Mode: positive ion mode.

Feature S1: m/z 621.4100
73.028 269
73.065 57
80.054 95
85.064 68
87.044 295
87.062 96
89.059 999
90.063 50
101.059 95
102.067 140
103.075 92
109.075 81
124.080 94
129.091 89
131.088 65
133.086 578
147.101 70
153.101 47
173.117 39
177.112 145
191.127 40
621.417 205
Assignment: Small ions: 147.101 C7H15O3+, 129.091 C7H13O2+, 103.075 C5H11O2+, 101.059 C5H9O2+, 89.059 C4H9O2+, 87.044 C4H7O2+, 85.064 C5H9O+, 73.065 C4H9O+, 73.028 C3H5O2+. Possible markers: 89.059 (polyethylene glycol unit). Candidate ion formulas, none certain: C34H57N2O8+ (77% of fragment height). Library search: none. Retention time: 29.3 min.

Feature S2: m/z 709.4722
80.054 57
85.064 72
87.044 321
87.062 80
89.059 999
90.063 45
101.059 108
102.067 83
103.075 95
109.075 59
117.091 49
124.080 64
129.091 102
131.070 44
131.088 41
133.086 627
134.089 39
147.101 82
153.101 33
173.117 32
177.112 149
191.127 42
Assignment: Small ions: 147.101 C7H15O3+, 129.091 C7H13O2+, 103.075 C5H11O2+, 101.059 C5H9O2+, 89.059 C4H9O2+, 87.044 C4H7O2+, 85.064 C5H9O+. Possible markers: 89.059 (polyethylene glycol unit). Candidate ion formulas, none certain: C37H65N4O9+ (76% of fragment height); C36H69O13+ (76% of fragment height). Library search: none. Retention time: 29.3 min.

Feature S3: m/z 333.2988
57.070 344 C4H9+
59.049 50 C3H7O+
69.070 25
71.085 305 C5H11+
73.028 52 C3H5O2+
85.101 229 C6H13+
87.044 138 C4H7O2+
89.059 365
107.070 29
133.086 73
151.096 131 C6H15O4+
227.200 999
228.204 110
Assignment: Ion formula C19H41O4+; adduct and structure open. Likely class: Organooxygen compounds. Confidence 0.98. Retention time: 29.3 min.

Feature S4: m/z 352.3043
57.070 256 C4H9+
59.049 124 C3H7O+
71.085 264 C5H11+
73.028 46 C3H5O2+
73.065 48 C4H9O+
85.101 259 C6H13+
87.044 379 C4H7O2+
89.059 999
90.063 45
99.117 44 C7H15+
101.059 650 C5H9O2+
102.063 71
107.070 69 C4H11O3+
115.075 86 C6H11O2+
133.085 429
151.096 121 C6H15O4+
177.112 97
195.122 335 C8H19O5+
227.200 59
228.203 213
264.872 46
335.278 123 C18H39O5+ (loss of NH3)
Assignment: Tentatively 2-[2-[2-(2-decoxyethoxy)ethoxy]ethoxy]ethanol, CCCCCCCCCCOCCOCCOCCOCCO or a related isomer (C18H38O5, [M+NH4]+). Likely class: Organooxygen compounds. Confidence 0.51. Retention time: 29.1 min.

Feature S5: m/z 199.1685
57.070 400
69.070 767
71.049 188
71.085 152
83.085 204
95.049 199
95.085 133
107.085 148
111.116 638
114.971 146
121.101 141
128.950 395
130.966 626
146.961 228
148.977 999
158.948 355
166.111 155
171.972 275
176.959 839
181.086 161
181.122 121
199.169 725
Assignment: Likely formula C12H22O2 ([M+H]+, ion C12H23O2+). Much of the strong signal is not assigned to this ion. Retention time: 29.3 min.

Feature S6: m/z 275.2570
57.070 801 C4H9+
58.073 21
59.049 139 C3H7O+
69.070 28
71.085 606 C5H11+
73.028 26
85.101 370 C6H13+
89.059 999
99.117 39
107.070 669 C4H11O3+
208.883 20
226.893 26
248.900 25
252.872 30
Assignment: [M+H]+ of C16H34O3; probably 2-(2-dodecoxyethoxy)ethanol, CCCCCCCCCCCCOCCOCCO or a near isomer. Likely class: Organooxygen compounds. Confidence 0.77. Retention time: 29.3 min.
Ranked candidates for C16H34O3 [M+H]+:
77% 2-(2-dodecoxyethoxy)ethanol, CCCCCCCCCCCCOCCOCCO
23% something else

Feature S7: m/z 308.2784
57.033 53 C3H5O+
57.070 250 C4H9+
59.049 976 C3H7O+
69.070 44 C5H9+
71.085 295 C5H11+
73.028 166 C3H5O2+
85.101 280 C6H13+
87.044 138 C4H7O2+
89.059 999
90.063 38
99.117 48 C7H15+
101.059 209 C5H9O2+
107.070 113 C4H11O3+
115.075 40
117.091 169 C6H13O2+
133.085 280
151.096 583 C6H15O4+
201.864 116
219.875 125
228.203 33
268.099 32
291.252 62 C16H35O4+ (loss of NH3)
Assignment: Tentatively 2-[2-(2-decoxyethoxy)ethoxy]ethanol, CCCCCCCCCCOCCOCCOCCO or a related isomer (C16H34O4, [M+NH4]+). Likely class: Organooxygen compounds. Confidence 0.51. Retention time: 29.1 min.
Ranked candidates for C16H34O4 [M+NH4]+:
14% 2-[2-(2-decoxyethoxy)ethoxy]ethanol, CCCCCCCCCCOCCOCCOCCO
86% something else

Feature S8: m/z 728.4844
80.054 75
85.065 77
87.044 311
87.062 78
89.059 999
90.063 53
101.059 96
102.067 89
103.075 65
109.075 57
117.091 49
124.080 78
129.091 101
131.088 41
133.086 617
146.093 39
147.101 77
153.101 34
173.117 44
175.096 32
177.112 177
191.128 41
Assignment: Small ions: 147.101 C7H15O3+, 129.091 C7H13O2+, 103.075 C5H11O2+, 101.059 C5H9O2+, 89.059 C4H9O2+, 87.044 C4H7O2+, 85.065 C5H9O+. Possible markers: 89.059 (polyethylene glycol unit). Candidate ion formulas, none certain: C39H71NO9P+ (78% of fragment height). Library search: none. Retention time: 29.2 min.

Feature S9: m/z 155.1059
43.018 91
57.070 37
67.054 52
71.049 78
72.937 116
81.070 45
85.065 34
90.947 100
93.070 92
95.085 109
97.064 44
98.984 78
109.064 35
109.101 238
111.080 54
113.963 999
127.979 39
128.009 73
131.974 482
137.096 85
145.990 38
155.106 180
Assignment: Likely formula C9H14O2 ([M+H]+, ion C9H15O2+). Much of the strong signal is not assigned to this ion. Retention time: 29.1 min.

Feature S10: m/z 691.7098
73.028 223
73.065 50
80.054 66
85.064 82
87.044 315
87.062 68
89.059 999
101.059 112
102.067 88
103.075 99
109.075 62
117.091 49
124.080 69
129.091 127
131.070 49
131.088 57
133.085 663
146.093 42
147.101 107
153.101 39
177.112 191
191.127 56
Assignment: Small ions: 147.101 C7H15O3+, 129.091 C7H13O2+, 103.075 C5H11O2+, 101.059 C5H9O2+, 89.059 C4H9O2+, 87.044 C4H7O2+, 85.064 C5H9O+, 73.028 C3H5O2+. Possible markers: 89.059 (polyethylene glycol unit). No confident formula. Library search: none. Retention time: 29.3 min.

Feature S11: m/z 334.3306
57.070 419 C4H9+
59.049 92 C3H7O+
69.070 23
71.085 430 C5H11+
73.028 115 C3H5O2+
81.070 23
83.085 38
85.101 338 C6H13+
87.044 190 C4H7O2+
89.059 999
95.085 27
99.116 40
107.070 79 C4H11O3+
109.101 21
117.091 22
133.085 269
151.096 115
177.112 34
195.122 57
227.200 427
228.204 201
288.840 23
Assignment: Likely formula C19H40O3 ([M+NH4]+, ion C19H44NO3+). Confidence 0.80. Retention time: 29.3 min.
Ranked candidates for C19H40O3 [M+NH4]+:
46% 2-(2-pentadecoxyethoxy)ethanol, CCCCCCCCCCCCCCCOCCOCCO
54% something else

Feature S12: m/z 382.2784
57.070 46 C4H9+
59.049 174 C3H7O+
69.070 32
71.085 30
85.101 42 C6H13+
87.044 999 C4H7O2+
88.047 31
89.059 160 C4H9O2+
90.063 41
101.059 92 C5H9O2+
115.075 40 C6H11O2+
117.091 62 C6H13O2+
133.085 96
134.089 32
143.106 41 C8H15O2+
171.137 359 C10H19O2+
195.122 35
336.161 36
338.177 118
338.226 62
356.236 120
364.156 34
Assignment: Likely formula C18H36O7 ([M+NH4]+, ion C18H40NO7+). Confidence 0.87. Retention time: 29.3 min.

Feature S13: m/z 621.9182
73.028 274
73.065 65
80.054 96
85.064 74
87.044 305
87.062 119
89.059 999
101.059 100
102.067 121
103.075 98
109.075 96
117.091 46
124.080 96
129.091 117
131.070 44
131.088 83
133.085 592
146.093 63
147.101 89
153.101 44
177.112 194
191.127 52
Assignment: Small ions: 147.101 C7H15O3+, 129.091 C7H13O2+, 103.075 C5H11O2+, 101.059 C5H9O2+, 89.059 C4H9O2+, 87.044 C4H7O2+, 85.064 C5H9O+, 73.065 C4H9O+, 73.028 C3H5O2+. Possible markers: 89.059 (polyethylene glycol unit). No confident formula. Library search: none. Retention time: 29.3 min.

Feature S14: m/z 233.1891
57.070 44 C4H9+
59.049 41 C3H7O+
71.049 40 C4H7O+
73.028 22
81.070 26 C6H9+
119.085 24 C9H11+
145.101 58 C11H13+ (loss of C5H12O)
147.080 22 C10H11O+ (loss of C6H14)
147.116 23 C11H15+ (loss of C5H10O)
157.101 31
159.080 30
173.080 39
173.095 34
173.132 38 C13H17+ (loss of C3H8O)
175.111 43 C12H15O+ (loss of C4H10)
187.148 24 C14H19+ (loss of C2H6O)
191.143 22 C13H19O+ (loss of C3H6)
205.074 45
210.950 41
215.142 84
217.106 98
233.189 999 C16H25O+ precursor
Assignment: Ion formula probably C16H25O+. A better scan would help confirm this. Confidence 0.86. Retention time: 29.1 min.

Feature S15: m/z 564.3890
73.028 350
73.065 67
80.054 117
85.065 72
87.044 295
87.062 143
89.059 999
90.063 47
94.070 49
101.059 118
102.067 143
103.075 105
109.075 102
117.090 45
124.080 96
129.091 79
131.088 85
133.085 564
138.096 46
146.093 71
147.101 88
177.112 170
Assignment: Small ions: 147.101 C7H15O3+, 129.091 C7H13O2+, 103.075 C5H11O2+, 101.059 C5H9O2+, 89.059 C4H9O2+, 87.044 C4H7O2+, 85.065 C5H9O+, 73.065 C4H9O+, 73.028 C3H5O2+. Possible markers: 89.059 (polyethylene glycol unit). Candidate ion formulas, none certain: C32H54NO7+ (73% of fragment height). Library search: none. Retention time: 29.4 min.

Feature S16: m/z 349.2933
57.070 223 C4H9+
59.049 59 C3H7O+
71.085 200 C5H11+
74.096 20
85.101 155 C6H13+
87.044 253 C4H7O2+
89.059 359
99.117 23
101.059 470 C5H9O2+
107.070 27
133.086 126
151.096 263 C6H15O4+
195.122 28
199.169 29
227.200 999
228.203 101
Assignment: Ion formula probably C19H41O5+. Likely class: Organooxygen compounds. Confidence 0.84. Retention time: 29.2 min.

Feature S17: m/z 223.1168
57.070 60 C4H9+
59.049 200 C3H7O+
73.028 999 C3H5O2+
73.065 422 C4H9O+
81.070 37
87.044 52 C4H7O2+
89.059 638 C4H9O2+
95.085 46 C7H11+
109.101 36
130.966 40
131.106 91 C7H15O2+ (loss of C2H4O4)
133.086 198
137.059 43 C8H9O2+ (loss of CH10O4)
147.981 158
149.023 72
155.974 59
156.982 78
177.956 57
195.123 68 C8H19O5+ (loss of CO)
200.972 139
205.122 55
207.032 100
Assignment: [M+H]+ of C9H18O6; best candidate, uncertain: 2-[2-[2-(2-hydroxyethoxy)ethoxy]ethoxy]ethyl formate, O=COCCOCCOCCOCCO. Confidence 0.50. Retention time: 29.4 min.
Ranked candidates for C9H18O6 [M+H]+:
50% 2-[2-[2-(2-hydroxyethoxy)ethoxy]ethoxy]ethyl formate, O=COCCOCCOCCOCCO
50% something else

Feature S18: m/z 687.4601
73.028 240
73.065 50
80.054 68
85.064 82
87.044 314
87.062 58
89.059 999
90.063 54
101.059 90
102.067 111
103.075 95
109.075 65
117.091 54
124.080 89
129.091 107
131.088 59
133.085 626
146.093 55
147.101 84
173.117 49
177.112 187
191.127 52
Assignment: Small ions: 147.101 C7H15O3+, 129.091 C7H13O2+, 117.091 C6H13O2+, 103.075 C5H11O2+, 101.059 C5H9O2+, 89.059 C4H9O2+, 87.044 C4H7O2+, 85.064 C5H9O+, 73.065 C4H9O+, 73.028 C3H5O2+. Possible markers: 89.059 (polyethylene glycol unit). No confident formula. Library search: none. Retention time: 29.2 min.

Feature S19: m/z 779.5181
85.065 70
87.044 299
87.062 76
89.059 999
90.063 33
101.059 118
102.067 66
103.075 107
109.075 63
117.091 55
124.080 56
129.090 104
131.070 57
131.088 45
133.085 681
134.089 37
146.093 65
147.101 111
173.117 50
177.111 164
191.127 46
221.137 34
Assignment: Small ions: 173.117 C9H17O3+, 147.101 C7H15O3+, 131.070 C6H11O3+, 129.090 C7H13O2+, 117.091 C6H13O2+, 103.075 C5H11O2+, 101.059 C5H9O2+, 89.059 C4H9O2+, 87.044 C4H7O2+, 85.065 C5H9O+. Possible markers: 89.059 (polyethylene glycol unit). No confident formula. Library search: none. Retention time: 29.1 min.

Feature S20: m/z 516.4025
59.049 297 C3H7O+
69.070 118 C5H9+
73.028 460 C3H5O2+
80.054 161
81.070 141 C6H9+
87.044 214 C4H7O2+
87.062 166
89.059 999
101.059 86 C5H9O2+
102.067 148
103.075 96 C5H11O2+
107.085 103 C8H11+
109.075 120
109.101 107 C8H13+
121.101 88 C9H13+
124.080 105
125.096 100 C8H13O+
131.088 100
133.085 486
143.106 84 C8H15O2+
177.112 141
299.061 200
Assignment: Ion formula probably C32H54NO4+. Confidence 0.68. Retention time: 29.3 min.

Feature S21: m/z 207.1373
57.033 53 C3H5O+
59.049 211 C3H7O+
73.064 999 C4H9O+
74.068 24
118.966 28
130.966 169
131.106 36
131.950 78
132.945 22
148.976 29
149.960 35
207.137 31 C13H19O2+ precursor
Assignment: Ion formula probably C13H19O2+. Confidence 0.84. Retention time: 29.2 min.

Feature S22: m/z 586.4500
73.028 325 C3H5O2+
73.065 93 C4H9O+
80.054 115
81.070 76 C6H9+
85.064 141 C5H9O+
87.044 298 C4H7O2+
87.062 144
89.059 999 C4H9O2+
99.080 240 C6H11O+
101.059 124 C5H9O2+
102.067 143
103.075 87 C5H11O2+
109.075 125
115.075 86 C6H11O2+
117.091 245 C6H13O2+
124.080 94
129.091 105 C7H13O2+
133.086 556
143.106 73 C8H15O2+
147.101 78 C7H15O3+
157.122 142 C9H17O2+
177.112 154 C8H17O4+
Assignment: Ion formula probably C29H64NO10+. Confidence 0.52. Retention time: 29.3 min.

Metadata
Species: Archangium primigenium
Instrument: Orbitrap Fusion
Method: Orbitrap Fusion
Project: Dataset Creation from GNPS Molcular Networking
